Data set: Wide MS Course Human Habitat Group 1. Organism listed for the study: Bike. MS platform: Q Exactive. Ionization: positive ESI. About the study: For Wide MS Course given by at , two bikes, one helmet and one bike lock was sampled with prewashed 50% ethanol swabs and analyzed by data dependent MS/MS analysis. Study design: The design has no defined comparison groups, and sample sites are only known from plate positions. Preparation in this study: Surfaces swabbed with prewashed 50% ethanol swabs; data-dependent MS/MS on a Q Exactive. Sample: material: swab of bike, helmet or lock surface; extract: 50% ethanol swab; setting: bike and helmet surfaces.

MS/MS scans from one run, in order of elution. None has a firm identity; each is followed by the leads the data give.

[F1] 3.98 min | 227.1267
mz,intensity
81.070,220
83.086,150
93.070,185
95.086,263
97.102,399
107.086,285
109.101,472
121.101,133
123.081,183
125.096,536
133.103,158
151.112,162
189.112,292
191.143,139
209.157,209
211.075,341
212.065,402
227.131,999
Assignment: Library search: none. No formula scored well. Low-mass fragments fit 151.112 C10H15O+, 109.101 C8H13+, 107.086 C8H11+, 97.102 C7H13+, 95.086 C7H11+, 93.070 C7H9+, 83.086 C6H11+, 81.070 C6H9+.

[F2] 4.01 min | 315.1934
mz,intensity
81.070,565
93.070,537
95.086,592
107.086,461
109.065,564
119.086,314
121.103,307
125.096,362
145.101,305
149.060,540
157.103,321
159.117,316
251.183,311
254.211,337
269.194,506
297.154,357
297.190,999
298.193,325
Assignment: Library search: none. No formula scored well. Low-mass fragments fit 159.117 C12H15+, 145.101 C11H13+, 119.086 C9H11+, 109.065 C7H9O+, 107.086 C8H11+, 95.086 C7H11+, 93.070 C7H9+, 81.070 C6H9+.

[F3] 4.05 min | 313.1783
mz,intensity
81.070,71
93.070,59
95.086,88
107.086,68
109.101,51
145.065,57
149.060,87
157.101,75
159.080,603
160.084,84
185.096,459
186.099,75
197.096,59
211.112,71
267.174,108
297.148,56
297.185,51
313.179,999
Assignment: Ion C20H25O3+, likely [M+H]+ of C20H24O3; structure open.
Fragment ions: m/z 81.070 C6H9+ | m/z 93.070 C7H9+ | m/z 95.086 C7H11+ | m/z 107.086 C8H11+ | m/z 109.101 C8H13+ | m/z 145.065 C10H9O+ | m/z 149.060 C9H9O2+ | m/z 157.101 C12H13+ | m/z 159.080 C11H11O+ | m/z 185.096 C13H13O+ | m/z 197.096 C14H13O+ | m/z 211.112 C15H15O+ | m/z 267.174 C19H23O+ | m/z 297.148 C19H21O3+ | m/z 313.179 C20H25O3+ precursor
Possible structures (probability): C=C(C)c1ccc2c(c1)C(=O)CC1C(C)(C(=O)O)CCCC21C as [M+H]+ (in silico) 0.09 | 15-Hydroxy-7-oxodehydroabietic acid, CC(C)(O)c1ccc2c(c1)C(=O)CC1C(C)(C(=O)O)CCCC21C as [M+H-H2O]+ 0.08 | none of these 0.83

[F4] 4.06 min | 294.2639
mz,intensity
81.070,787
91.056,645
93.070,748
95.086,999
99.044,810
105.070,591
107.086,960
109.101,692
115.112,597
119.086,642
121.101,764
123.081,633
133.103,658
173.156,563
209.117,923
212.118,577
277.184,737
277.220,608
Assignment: Tentative composition C15H36NO4+. The call may need more than this one scan.
Fragment ions: m/z 81.070 C6H9+ | m/z 93.070 C7H9+ | m/z 95.086 C7H11+ | m/z 99.044 C5H7O2+ | m/z 105.070 C8H9+ | m/z 107.086 C8H11+ | m/z 109.101 C8H13+ | m/z 115.112 C7H15O+ | m/z 119.086 C9H11+
Possible structures for C15H32O4 [M+NH4]+ (probability): 2-[2-(2-nonoxyethoxy)ethoxy]ethanol, CCCCCCCCCOCCOCCOCCO 0.17 | none of these 0.83

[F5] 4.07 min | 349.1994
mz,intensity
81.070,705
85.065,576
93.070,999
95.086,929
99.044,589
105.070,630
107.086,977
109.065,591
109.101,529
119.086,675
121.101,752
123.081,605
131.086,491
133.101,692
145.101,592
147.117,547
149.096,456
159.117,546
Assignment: Tentative composition C20H29O5+. This scan alone may not settle the call.
Fragment ions: m/z 81.070 C6H9+ | m/z 85.065 C5H9O+ | m/z 93.070 C7H9+ | m/z 95.086 C7H11+ | m/z 99.044 C5H7O2+ | m/z 105.070 C8H9+ | m/z 107.086 C8H11+ | m/z 109.065 C7H9O+ | m/z 109.101 C8H13+ | m/z 119.086 C9H11+ | m/z 131.086 C10H11+ | m/z 145.101 C11H13+ | m/z 147.117 C11H15+ | m/z 159.117 C12H15+

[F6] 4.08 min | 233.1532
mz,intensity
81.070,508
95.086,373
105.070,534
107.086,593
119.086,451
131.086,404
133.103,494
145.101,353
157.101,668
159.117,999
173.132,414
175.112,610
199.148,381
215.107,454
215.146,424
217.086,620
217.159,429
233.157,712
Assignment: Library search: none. No formula scored well. Losses from the precursor: C2H4O2 to 173.132. Low-mass fragments fit 173.132 C13H17+, 159.117 C12H15+, 157.101 C12H13+, 145.101 C11H13+, 131.086 C10H11+, 119.086 C9H11+, 107.086 C8H11+, 105.070 C8H9+, 95.086 C7H11+, 81.070 C6H9+.

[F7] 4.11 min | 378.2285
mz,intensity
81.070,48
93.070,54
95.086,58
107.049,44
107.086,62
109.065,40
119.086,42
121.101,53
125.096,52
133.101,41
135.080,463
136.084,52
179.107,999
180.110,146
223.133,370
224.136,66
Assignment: Tentatively CC(C)(c1ccc(OCCO)cc1)c1ccc(OCCOCCO)cc1 or a related isomer (C21H28O5, [M+NH4]+). Class: Benzene and substituted derivatives.
Fragment ions: m/z 81.070 C6H9+ | m/z 93.070 C7H9+ | m/z 95.086 C7H11+ | m/z 107.049 C7H7O+ | m/z 107.086 C8H11+ | m/z 109.065 C7H9O+ | m/z 119.086 C9H11+ | m/z 179.107 C11H15O2+ | m/z 223.133 C13H19O3+
Possible structures for C21H28O5 [M+NH4]+ (probability): CC(C)(c1ccc(OCCO)cc1)c1ccc(OCCOCCO)cc1 0.40 | none of these 0.60

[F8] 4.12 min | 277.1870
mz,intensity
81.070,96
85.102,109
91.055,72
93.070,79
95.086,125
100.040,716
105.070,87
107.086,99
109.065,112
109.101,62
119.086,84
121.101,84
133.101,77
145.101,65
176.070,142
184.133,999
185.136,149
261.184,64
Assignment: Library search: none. Tentative formulas, best first: C11H25N4O4+, score 0.21. Low-mass fragments fit 109.101 C8H13+, 109.065 C7H9O+, 107.086 C8H11+, 100.040 C4H6NO2+.

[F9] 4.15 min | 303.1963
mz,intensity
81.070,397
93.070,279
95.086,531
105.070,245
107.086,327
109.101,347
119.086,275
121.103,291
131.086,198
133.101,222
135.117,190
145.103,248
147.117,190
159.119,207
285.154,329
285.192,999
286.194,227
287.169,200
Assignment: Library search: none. No formula scored well. Low-mass fragments fit 147.117 C11H15+, 135.117 C10H15+, 131.086 C10H11+, 119.086 C9H11+, 109.101 C8H13+, 107.086 C8H11+, 105.070 C8H9+, 95.086 C7H11+, 93.070 C7H9+, 81.070 C6H9+.

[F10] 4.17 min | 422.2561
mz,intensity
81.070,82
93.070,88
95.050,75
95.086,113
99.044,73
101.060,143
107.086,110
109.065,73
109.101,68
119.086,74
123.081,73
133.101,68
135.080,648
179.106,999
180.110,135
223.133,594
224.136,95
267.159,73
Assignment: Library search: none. Tentative formulas, best first: C20H40NO6S+, score 0.23. Low-mass fragments fit 119.086 C9H11+, 109.101 C8H13+, 109.065 C7H9O+, 107.086 C8H11+, 101.060 C5H9O2+, 99.044 C5H7O2+, 95.086 C7H11+, 95.050 C6H7O+, 93.070 C7H9+, 81.070 C6H9+.

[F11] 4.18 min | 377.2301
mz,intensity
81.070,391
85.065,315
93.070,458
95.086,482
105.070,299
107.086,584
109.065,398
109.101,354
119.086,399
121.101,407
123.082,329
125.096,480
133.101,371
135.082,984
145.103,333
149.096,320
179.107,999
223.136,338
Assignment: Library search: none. No formula scored well. Low-mass fragments fit 119.086 C9H11+, 109.101 C8H13+, 109.065 C7H9O+, 107.086 C8H11+, 105.070 C8H9+, 95.086 C7H11+, 93.070 C7H9+, 85.065 C5H9O+, 81.070 C6H9+.

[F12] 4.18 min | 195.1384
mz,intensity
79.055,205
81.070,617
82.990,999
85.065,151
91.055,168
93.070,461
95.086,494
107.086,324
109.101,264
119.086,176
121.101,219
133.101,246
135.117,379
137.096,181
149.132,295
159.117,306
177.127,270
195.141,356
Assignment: Ion formula C12H19O2+; adduct and structure open.
Fragment ions: m/z 79.055 C6H7+ | m/z 81.070 C6H9+ | m/z 85.065 C5H9O+ | m/z 91.055 C7H7+ | m/z 93.070 C7H9+ | m/z 95.086 C7H11+ | m/z 107.086 C8H11+ | m/z 109.101 C8H13+ | m/z 119.086 C9H11+ | m/z 135.117 C10H15+ | m/z 137.096 C9H13O+ | m/z 149.132 C11H17+ | m/z 159.117 C12H15+ | m/z 177.127 C12H17O+

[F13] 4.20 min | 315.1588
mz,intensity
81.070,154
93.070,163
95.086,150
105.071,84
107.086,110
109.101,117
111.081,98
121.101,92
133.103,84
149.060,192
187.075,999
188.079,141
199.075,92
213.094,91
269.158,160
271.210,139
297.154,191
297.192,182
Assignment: Ion C19H23O4+, likely [M+H]+ of C19H22O4; structure open.
Fragment ions: m/z 81.070 C6H9+ | m/z 93.070 C7H9+ | m/z 95.086 C7H11+ | m/z 107.086 C8H11+ | m/z 109.101 C8H13+ | m/z 111.081 C7H11O+ | m/z 149.060 C9H9O2+ | m/z 187.075 C12H11O2+ | m/z 199.075 C13H11O2+
Possible structures for C19H22O4 [M+H]+ (probability): CC(=O)c1ccc2c(c1)C(=O)CC1C(C)(C(=O)O)CCCC21C 0.26 | none of these 0.74

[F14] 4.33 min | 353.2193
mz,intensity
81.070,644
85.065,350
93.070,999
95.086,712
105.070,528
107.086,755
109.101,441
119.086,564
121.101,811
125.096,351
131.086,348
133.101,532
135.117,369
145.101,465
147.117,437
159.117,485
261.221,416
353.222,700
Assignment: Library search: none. No formula scored well. Low-mass fragments fit 159.117 C12H15+, 147.117 C11H15+, 145.101 C11H13+, 135.117 C10H15+, 131.086 C10H11+, 119.086 C9H11+, 109.101 C8H13+, 107.086 C8H11+, 105.070 C8H9+, 95.086 C7H11+, 93.070 C7H9+, 85.065 C5H9O+, 81.070 C6H9+.

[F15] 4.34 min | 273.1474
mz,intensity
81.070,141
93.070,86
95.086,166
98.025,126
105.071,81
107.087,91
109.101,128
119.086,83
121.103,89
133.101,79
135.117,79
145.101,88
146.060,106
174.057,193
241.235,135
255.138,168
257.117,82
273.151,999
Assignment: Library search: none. No formula scored well. Losses from the precursor: H2O to 255.138. Low-mass fragments fit 145.101 C11H13+, 135.117 C10H15+, 119.086 C9H11+, 109.101 C8H13+, 95.086 C7H11+, 93.070 C7H9+, 81.070 C6H9+.

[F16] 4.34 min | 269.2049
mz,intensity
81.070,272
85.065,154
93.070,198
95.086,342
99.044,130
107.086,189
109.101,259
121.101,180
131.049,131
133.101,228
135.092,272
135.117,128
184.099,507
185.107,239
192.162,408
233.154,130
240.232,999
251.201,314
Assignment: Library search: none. No formula scored well. Low-mass fragments fit 135.117 C10H15+, 109.101 C8H13+, 107.086 C8H11+, 95.086 C7H11+, 93.070 C7H9+, 81.070 C6H9+.

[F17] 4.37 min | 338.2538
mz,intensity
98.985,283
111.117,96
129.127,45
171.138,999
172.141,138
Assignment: Ion C16H36NO6+, likely [M+NH4]+ of C16H32O6; structure open. This scan alone may not settle the call.
Fragment ions: m/z 111.117 C8H15+ | m/z 129.127 C8H17O+ | m/z 171.138 C10H19O2+
Possible structures for C16H32O6 [M+NH4]+ (probability): [3-(2,3-dihydroxypropoxy)-2-hydroxypropyl] decanoate, CCCCCCCCCC(=O)OCC(O)COCC(O)CO 0.38 | [2-(2,3-dihydroxypropoxy)-3-hydroxypropyl] decanoate, CCCCCCCCCC(=O)OCC(CO)OCC(O)CO 0.03 | none of these 0.59

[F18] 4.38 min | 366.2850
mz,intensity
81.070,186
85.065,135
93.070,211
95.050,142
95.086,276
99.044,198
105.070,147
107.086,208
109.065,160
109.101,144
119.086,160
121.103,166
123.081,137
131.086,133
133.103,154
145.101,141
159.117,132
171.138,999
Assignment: Tentative composition C18H40NO6+. This scan alone may not settle the call.
Fragment ions: m/z 81.070 C6H9+ | m/z 85.065 C5H9O+ | m/z 93.070 C7H9+ | m/z 95.050 C6H7O+ | m/z 95.086 C7H11+ | m/z 99.044 C5H7O2+ | m/z 105.070 C8H9+ | m/z 107.086 C8H11+ | m/z 109.065 C7H9O+ | m/z 109.101 C8H13+ | m/z 119.086 C9H11+ | m/z 131.086 C10H11+ | m/z 145.101 C11H13+ | m/z 159.117 C12H15+ | m/z 171.138 C10H19O2+

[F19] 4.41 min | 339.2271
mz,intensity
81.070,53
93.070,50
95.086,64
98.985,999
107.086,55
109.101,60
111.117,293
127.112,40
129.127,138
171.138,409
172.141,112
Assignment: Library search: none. No formula scored well. Low-mass fragments fit 171.138 C10H19O2+, 129.127 C8H17O+, 111.117 C8H15+, 109.101 C8H13+, 107.086 C8H11+, 95.086 C7H11+, 81.070 C6H9+.

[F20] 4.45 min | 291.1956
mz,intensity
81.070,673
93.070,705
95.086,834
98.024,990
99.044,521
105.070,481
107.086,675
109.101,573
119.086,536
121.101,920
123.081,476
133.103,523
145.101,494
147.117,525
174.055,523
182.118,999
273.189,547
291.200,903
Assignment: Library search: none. No formula scored well. Low-mass fragments fit 147.117 C11H15+, 145.101 C11H13+, 119.086 C9H11+, 109.101 C8H13+, 107.086 C8H11+, 105.070 C8H9+, 99.044 C5H7O2+, 95.086 C7H11+, 93.070 C7H9+, 81.070 C6H9+.

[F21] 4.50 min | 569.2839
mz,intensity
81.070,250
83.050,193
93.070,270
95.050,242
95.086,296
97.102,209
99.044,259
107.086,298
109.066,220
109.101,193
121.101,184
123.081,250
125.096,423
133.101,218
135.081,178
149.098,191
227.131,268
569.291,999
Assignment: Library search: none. No formula scored well. Low-mass fragments fit 109.101 C8H13+, 107.086 C8H11+, 99.044 C5H7O2+, 97.102 C7H13+, 95.086 C7H11+, 95.050 C6H7O+, 93.070 C7H9+, 83.050 C5H7O+, 81.070 C6H9+.

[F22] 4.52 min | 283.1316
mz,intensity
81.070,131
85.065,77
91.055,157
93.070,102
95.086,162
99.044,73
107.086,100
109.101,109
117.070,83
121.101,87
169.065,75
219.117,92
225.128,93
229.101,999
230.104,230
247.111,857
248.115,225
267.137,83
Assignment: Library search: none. Tentative formulas, best first: C18H19O3+, score 0.24. Losses from the precursor: 2 H2O to 247.111, 3 H2O to 229.101. Low-mass fragments fit 117.070 C9H9+, 109.101 C8H13+, 107.086 C8H11+, 99.044 C5H7O2+, 95.086 C7H11+, 93.070 C7H9+, 91.055 C7H7+, 85.065 C5H9O+, 81.070 C6H9+.

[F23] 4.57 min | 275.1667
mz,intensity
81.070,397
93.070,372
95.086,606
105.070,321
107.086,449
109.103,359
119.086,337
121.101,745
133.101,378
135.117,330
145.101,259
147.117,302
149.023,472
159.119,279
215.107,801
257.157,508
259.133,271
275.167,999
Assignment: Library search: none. No formula scored well. Losses from the precursor: H2O to 257.157. Low-mass fragments fit 95.086 C7H11+, 81.070 C6H9+.

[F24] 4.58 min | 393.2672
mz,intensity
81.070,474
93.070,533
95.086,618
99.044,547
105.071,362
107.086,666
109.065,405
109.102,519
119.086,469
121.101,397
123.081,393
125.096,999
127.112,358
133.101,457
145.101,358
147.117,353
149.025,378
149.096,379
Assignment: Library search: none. Tentative formulas, best first: C20H41O5S+, score 0.51. If right, neutral C20H40O5S, [M+H]+. Under C20H41O5S+: fragment formulas: 147.117 C11H15+, 145.101 C11H13+, 127.112 C8H15O+, 119.086 C9H11+, 109.102 C8H13+, 109.065 C7H9O+, 107.086 C8H11+, 99.044 C5H7O2+, 95.086 C7H11+, 93.070 C7H9+, 81.070 C6H9+.

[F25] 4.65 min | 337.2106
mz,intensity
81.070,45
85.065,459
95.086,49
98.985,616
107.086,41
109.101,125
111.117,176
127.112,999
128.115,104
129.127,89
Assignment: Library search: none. No formula scored well. Low-mass fragments fit 129.127 C8H17O+, 127.112 C8H15O+, 111.117 C8H15+, 109.101 C8H13+, 85.065 C5H9O+.
